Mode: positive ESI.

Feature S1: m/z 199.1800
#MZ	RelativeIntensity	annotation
74.0964	9999	C4H12N+
83.0854	342
100.0756	3098	C5H10NO+ (C6H13N lost)
106.9635	294
117.1022	287
143.0854	423
152.9692	476
157.1013	687
171.1166	509
199.1803	5873	C11H23N2O+ precursor
-> Tentatively 3-cyclohexyl-1,1-diethylurea, CCN(CC)C(=O)NC1CCCCC1 or a related isomer (C11H22N2O, [M+H]+). Class: Organic carbonic acids and derivatives. tR 974 s.
Ranked candidates for C11H22N2O [M+H]+: 3-cyclohexyl-1,1-diethylurea, CCN(CC)C(=O)NC1CCCCC1 (0.27); something else (0.73)

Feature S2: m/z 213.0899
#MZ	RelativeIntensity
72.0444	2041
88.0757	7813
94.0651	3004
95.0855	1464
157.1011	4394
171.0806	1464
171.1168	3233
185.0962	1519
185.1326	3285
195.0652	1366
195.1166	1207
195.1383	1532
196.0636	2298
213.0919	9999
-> Tentative composition C14H13O2+. A better scan would help confirm this. tR 975 s.

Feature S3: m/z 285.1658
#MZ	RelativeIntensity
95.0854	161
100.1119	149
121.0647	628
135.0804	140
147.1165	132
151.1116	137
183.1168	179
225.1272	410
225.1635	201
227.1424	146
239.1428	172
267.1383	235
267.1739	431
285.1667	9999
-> Likely calcium adduct ion: CaC13H29N2S+. tR 977 s.

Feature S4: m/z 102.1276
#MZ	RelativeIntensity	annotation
56.0496	164
57.0700	91	C4H9+ (C2H7N lost)
58.0652	918	C3H8N+ (C3H8 lost)
60.0445	92
60.0809	74	C3H10N+ (C3H6 lost)
72.0807	165	C4H10N+ (C2H6 lost)
74.0600	564
74.0964	1224	C4H12N+ (C2H4 lost)
84.0442	55
84.0808	79
85.0284	248
102.1276	9999	C6H16N+ precursor
-> [M+H]+ of C6H15N; best candidate, uncertain: Triethylamine, CCN(CC)CC. Class: Organonitrogen compounds. tR 979 s.
Ranked candidates for C6H15N [M+H]+: Triethylamine, CCN(CC)CC (0.56); something else (0.44)

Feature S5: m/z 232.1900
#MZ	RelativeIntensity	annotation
57.0700	747	C4H9+ (piece *CCCC)
70.0651	467	C4H8N+
88.0756	8451	C4H10NO+
106.0862	9999	C4H12NO2+ (piece *N(CCO)CCO)
127.1116	394
171.1378	4389	C10H19O2+ (C2H7NO lost)
174.1276	299
186.1355	214
209.8984	205
214.1798	392
232.1898	1222	C12H26NO3+ precursor
-> Likely N,N-bis(2-hydroxyethyl)octanamide, CCCCCCCC(=O)N(CCO)CCO (C12H25NO3, [M+H]+). Class: Fatty Acyls. tR 979 s.
Ranked candidates for C12H25NO3 [M+H]+: N,N-bis(2-hydroxyethyl)octanamide, CCCCCCCC(=O)N(CCO)CCO (0.78); something else (0.22)

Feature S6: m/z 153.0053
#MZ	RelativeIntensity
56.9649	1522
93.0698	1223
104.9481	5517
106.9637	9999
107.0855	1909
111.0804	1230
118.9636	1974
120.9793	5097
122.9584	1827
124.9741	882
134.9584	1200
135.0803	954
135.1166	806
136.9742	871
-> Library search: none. Formula: undetermined. Neutral losses: CH4O to 120.9793, C2H6O to 106.9637. tR 979 s.

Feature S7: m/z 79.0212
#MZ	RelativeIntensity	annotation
61.0107	1974	C2H5S+ (H2O lost)
62.0186	460
62.9900	221
63.9978	5541
79.0212	9999	C2H7OS+ precursor
-> C2H6OS, seen as [M+H]+; assigned to Dimethyl sulfoxide, C[S+](C)[O-]. tR 980 s.
Ranked candidates for C2H6OS [M+H]+: Dimethyl sulfoxide, C[S+](C)[O-] (0.90); something else (0.10)

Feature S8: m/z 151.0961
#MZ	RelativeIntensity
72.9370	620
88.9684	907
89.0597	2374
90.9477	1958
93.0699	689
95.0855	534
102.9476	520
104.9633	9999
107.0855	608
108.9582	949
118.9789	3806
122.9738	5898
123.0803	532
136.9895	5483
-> Likely formula C6H14O4 ([M+H]+, ion C6H15O4+). Some main peaks are unassigned, so the spectrum may be mixed. tR 980 s.

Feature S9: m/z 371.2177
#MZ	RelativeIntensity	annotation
61.0761	5107	C2H9N2+
87.0552	516	C3H7N2O+
91.0573	1595
106.0651	6371	C7H8N+
192.1131	3437	C10H14N3O+
199.1229	5239	C13H15N2+
225.1020	976	C14H13N2O+
241.1209	559
285.0087	707
285.1703	9999	C16H21N4O+ (C3H6N2O lost)
311.1490	2091	C17H19N4O2+ (C2H8N2 lost)
353.1723	460
353.2103	392
371.2192	1711	C19H27N6O2+ precursor
-> [M+H]+ of C19H26N6O2; best candidate, uncertain: CN(C)NC(=O)Nc1ccc(Cc2ccc(NC(=O)NN(C)C)cc2)cc1. Class: Benzene and substituted derivatives. tR 982 s.
Ranked candidates for C19H26N6O2 [M+H]+: CN(C)NC(=O)Nc1ccc(Cc2ccc(NC(=O)NN(C)C)cc2)cc1 (0.54); CN(C)NC(=O)Nc1ccccc1Cc1ccccc1NC(=O)NN(C)C (0.05); something else (0.41)

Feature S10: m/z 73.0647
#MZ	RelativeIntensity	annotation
53.0387	385
55.0544	9999	C4H7+ (H2O lost)
58.0414	244
73.0647	5991	C4H9O+ precursor
-> Likely formula C4H8O ([M+H]+, ion C4H9O+). Class: Organooxygen compounds. tR 983 s.
Ranked candidates for C4H8O [M+H]+: Butanone, CCC(C)=O (0.47); 2-methylpropanal, CC(C)C=O (0.11); something else (0.42)

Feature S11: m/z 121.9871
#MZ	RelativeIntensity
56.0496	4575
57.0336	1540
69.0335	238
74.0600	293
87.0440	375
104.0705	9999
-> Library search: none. Formula: undetermined. tR 983 s.

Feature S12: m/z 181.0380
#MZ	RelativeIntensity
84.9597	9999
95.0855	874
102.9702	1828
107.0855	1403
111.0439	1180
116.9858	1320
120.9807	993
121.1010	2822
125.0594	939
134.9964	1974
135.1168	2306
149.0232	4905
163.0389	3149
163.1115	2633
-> Likely calcium adduct ion: CaC4H13O5+. tR 984 s.

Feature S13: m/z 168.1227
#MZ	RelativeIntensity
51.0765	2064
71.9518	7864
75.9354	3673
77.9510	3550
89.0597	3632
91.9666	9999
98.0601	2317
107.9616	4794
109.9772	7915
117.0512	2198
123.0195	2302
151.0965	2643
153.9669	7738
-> Reads as inorganic or metal-containing ion. A better scan would help confirm this. tR 985 s.

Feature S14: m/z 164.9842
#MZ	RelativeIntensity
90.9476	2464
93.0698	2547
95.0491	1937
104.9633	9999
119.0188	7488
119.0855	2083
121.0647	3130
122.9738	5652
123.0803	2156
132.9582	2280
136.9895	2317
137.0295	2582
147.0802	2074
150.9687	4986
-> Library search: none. Formula: undetermined. Neutral losses: CO to 136.9895, CH4O to 132.9582, C2H2O to 122.9738, C2H4O2 to 104.9633. tR 985 s.

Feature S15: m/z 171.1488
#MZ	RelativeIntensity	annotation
57.0700	507	C4H9+
69.0698	313	C5H9+
72.0444	1850	C3H6NO+ (C6H13N lost)
73.0284	316
83.0853	477	C6H11+ (C3H8N2O lost)
87.0439	308
89.0709	4323	C3H9N2O+ (C6H10 lost)
111.0805	212	C7H11O+ (C2H8N2 lost)
125.0960	322	C8H13O+ (CH6N2 lost)
143.0855	646
153.0907	284
156.0932	387
157.0177	300
171.1489	9999	C9H19N2O+ precursor
-> Tentatively 3-Cyclohexyl-1,1-dimethylurea, CN(C)C(=O)NC1CCCCC1 or a related isomer (C9H18N2O, [M+H]+). tR 986 s.
Ranked candidates for C9H18N2O [M+H]+: 3-Cyclohexyl-1,1-dimethylurea, CN(C)C(=O)NC1CCCCC1 (0.32); something else (0.68)

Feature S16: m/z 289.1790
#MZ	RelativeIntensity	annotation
69.0698	457	C5H9+
89.0597	856
90.9767	537
99.0439	340	C5H7O2+
123.0802	304	C8H11O+
133.0857	477
183.1379	380	C11H19O2+
229.1580	420	C16H21O+ (C2H4O2 lost)
231.1373	292	C15H19O2+ (C3H6O lost)
243.1375	355	C16H19O2+ (C2H6O lost)
243.1737	754	C17H23O+ (CH2O2 lost)
271.1324	453
271.1686	4321	C18H23O2+ (H2O lost)
289.1787	9999	C18H25O3+ precursor
-> Likely formula C18H24O3 ([M+H]+, ion C18H25O3+). tR 987 s.
Ranked candidates for C18H24O3 [M+H]+: CC(C=CC1(O)C(C)=C(C2CC2)C(=O)CC1(C)C)=CC=O (0.07); CCC=CCC1C(=O)C=CC1C=C=CCCCCC(=O)O (0.05); CC(=O)C=CC=C(C)C=CC1=C(C)C(=O)C(O)CC1(C)C (0.04); something else (0.84)

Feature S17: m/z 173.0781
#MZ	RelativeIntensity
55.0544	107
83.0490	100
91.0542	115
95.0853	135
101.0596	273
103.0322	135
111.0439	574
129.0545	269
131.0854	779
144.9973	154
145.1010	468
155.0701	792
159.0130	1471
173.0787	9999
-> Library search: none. Formula: undetermined. tR 988 s.

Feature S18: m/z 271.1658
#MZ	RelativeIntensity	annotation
145.1012	342	C11H13+
167.0336	991
197.1320	587	C15H17+ (CH7NaO2 lost)
211.1116	570
211.1478	586	C16H19+ (H5NaO2 lost)
225.1270	412
225.1632	597
229.1221	385
229.1580	469	C16H21O+ (H3NaO lost)
243.1742	459
253.1225	720
253.1579	710	C16H22NaO+ (H2O lost)
253.1948	315
271.1672	9999	C16H24NaO2+ precursor
-> Composition C16H24NaO2+; not identified further. Another ion of the same compound would help confirm this. tR 989 s.

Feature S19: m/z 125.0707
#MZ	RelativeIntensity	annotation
55.0181	111	C3H3O+ (C3H6N2 lost)
69.0335	209	C4H5O+ (C2H4N2 lost)
77.0799	121
79.0542	278
80.0495	129	C5H6N+ (CH3NO lost)
81.0701	139
83.0491	254	C5H7O+ (CH2N2 lost)
95.0602	265	C5H7N2+ (CH2O lost)
96.0680	616
97.0648	286
107.0855	134
111.0205	297
112.0057	109
125.0708	9999	C6H9N2O+ precursor
-> Likely formula C6H8N2O ([M+H]+, ion C6H9N2O+). tR 989 s.
Ranked candidates for C6H8N2O [M+H]+: Cn1cnc(CC=O)c1 (0.23); 2-(3-methylimidazol-4-yl)acetaldehyde, Cn1cncc1CC=O (0.07); something else (0.70)

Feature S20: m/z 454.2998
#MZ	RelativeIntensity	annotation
57.0336	241
59.0493	4804	C3H7O+
103.0753	1671	C5H11O2+
115.0753	1283	C6H11O2+
117.0910	513	C6H13O2+
131.0702	9999	C6H11O3+
189.1118	217
-> Tentative composition C21H44NO9+. tR 989 s.

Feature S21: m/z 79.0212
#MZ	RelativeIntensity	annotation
61.0107	1867	C2H5S+ (H2O lost)
62.0185	416
62.9900	222	CH3OS+ (CH4 lost)
63.9978	5371
79.0211	9999	C2H7OS+ precursor
-> C2H6OS, seen as [M+H]+; assigned to Dimethyl sulfoxide, C[S+](C)[O-]. tR 990 s.
Ranked candidates for C2H6OS [M+H]+: Dimethyl sulfoxide, C[S+](C)[O-] (0.90); something else (0.10)

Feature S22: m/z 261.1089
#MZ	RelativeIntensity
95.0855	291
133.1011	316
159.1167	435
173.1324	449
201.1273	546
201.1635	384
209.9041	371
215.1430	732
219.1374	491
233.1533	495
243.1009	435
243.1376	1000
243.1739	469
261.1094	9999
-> Tentative composition C13H18NaO4+. A better scan would help confirm this. tR 990 s.

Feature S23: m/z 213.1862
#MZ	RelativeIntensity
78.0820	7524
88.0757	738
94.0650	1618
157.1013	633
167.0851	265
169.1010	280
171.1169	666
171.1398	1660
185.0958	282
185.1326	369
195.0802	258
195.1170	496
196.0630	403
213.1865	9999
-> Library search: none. Formula: undetermined. Neutral losses: C3H6 to 171.1398. tR 993 s.

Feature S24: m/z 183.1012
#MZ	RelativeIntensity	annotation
93.0698	1794	C7H9+ (C3H6O3 lost)
95.0854	2068	C7H11+ (C3H4O3 lost)
98.9841	9999
99.0440	2766	C5H7O2+ (C5H8O lost)
121.0646	4536	C8H9O+ (C2H6O2 lost)
123.0803	1896	C8H11O+ (C2H4O2 lost)
123.1168	3872
127.0154	8251
137.0960	1611	C9H13O+ (CH2O2 lost)
137.1323	1449
155.0467	3794
165.0910	2153	C10H13O2+ (H2O lost)
165.1270	1992
183.1015	3711	C10H15O3+ precursor
-> Likely formula C10H14O3 ([M+H]+, ion C10H15O3+). tR 993 s.

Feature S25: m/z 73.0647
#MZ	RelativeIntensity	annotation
53.0388	261
55.0544	9999	C4H7+ (H2O lost)
58.0414	273
73.0647	6391	C4H9O+ precursor
-> Likely formula C4H8O ([M+H]+, ion C4H9O+). Class: Organooxygen compounds. tR 993 s.
Ranked candidates for C4H8O [M+H]+: Butanone, CCC(C)=O (0.47); 2-methylpropanal, CC(C)C=O (0.11); something else (0.42)

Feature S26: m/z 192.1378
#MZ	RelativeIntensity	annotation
100.0755	374	C5H10NO+ (C7H8 lost)
119.0490	5336	C8H7O+ (C4H11N lost)
163.9770	220
174.1355	285
192.1380	9999	C12H18NO+ precursor
-> Composition C12H18NO+; not identified further. Class: Benzene and substituted derivatives. A better scan would help confirm this. tR 994 s.

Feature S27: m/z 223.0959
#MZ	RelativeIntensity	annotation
95.0854	3057	C7H11+
107.0853	3564	C8H11+
109.1010	2662	C8H13+
121.1010	4364	C9H13+
145.1008	2806	C11H13+ (CH2O4 lost)
149.0230	6279	C8H5O3+ (C4H10O lost)
149.0961	3406	C10H13O+ (C2H2O3 lost)
149.1327	3410
163.1114	4921
177.1269	4810
181.1219	2976
205.1221	6318
205.1585	9999
223.0952	3550	C12H15O4+ precursor
-> Likely formula C12H14O4 ([M+H]+, ion C12H15O4+). A better scan would help confirm this. tR 994 s.
Ranked candidates for C12H14O4 [M+H]+: Diethyl phthalate, CCOC(=O)c1ccccc1C(=O)OCC (0.06); 2,2-diethoxy-1-benzofuran-3-one, CCOC1(OCC)Oc2ccccc2C1=O (0.04); Monobutyl phthalate, CCCCOC(=O)c1ccccc1C(=O)O (0.04); something else (0.86)

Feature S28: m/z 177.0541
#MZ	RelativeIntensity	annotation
59.0493	222
121.1009	263
131.0851	217
149.0232	9999	C8H5O3+ (C2H4 lost)
149.0960	303
159.0803	763
159.1165	329
163.0385	206
177.0544	407	C10H9O3+ precursor
-> [M+H-H2O]+ of C10H10O4; best candidate, uncertain: Monoethyl phthalate, CCOC(=O)c1ccccc1C(=O)O. tR 994 s.
Ranked candidates for C10H10O4 [M+H-H2O]+: Monoethyl phthalate, CCOC(=O)c1ccccc1C(=O)O (0.65); something else (0.35)

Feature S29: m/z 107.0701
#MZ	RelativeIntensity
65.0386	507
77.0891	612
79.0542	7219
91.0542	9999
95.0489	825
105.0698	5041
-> Tentative composition C4H11O3+. This spectrum alone may not be enough to confirm it. tR 995 s.

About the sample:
Mass spectrometer: Q Exactive HF
Study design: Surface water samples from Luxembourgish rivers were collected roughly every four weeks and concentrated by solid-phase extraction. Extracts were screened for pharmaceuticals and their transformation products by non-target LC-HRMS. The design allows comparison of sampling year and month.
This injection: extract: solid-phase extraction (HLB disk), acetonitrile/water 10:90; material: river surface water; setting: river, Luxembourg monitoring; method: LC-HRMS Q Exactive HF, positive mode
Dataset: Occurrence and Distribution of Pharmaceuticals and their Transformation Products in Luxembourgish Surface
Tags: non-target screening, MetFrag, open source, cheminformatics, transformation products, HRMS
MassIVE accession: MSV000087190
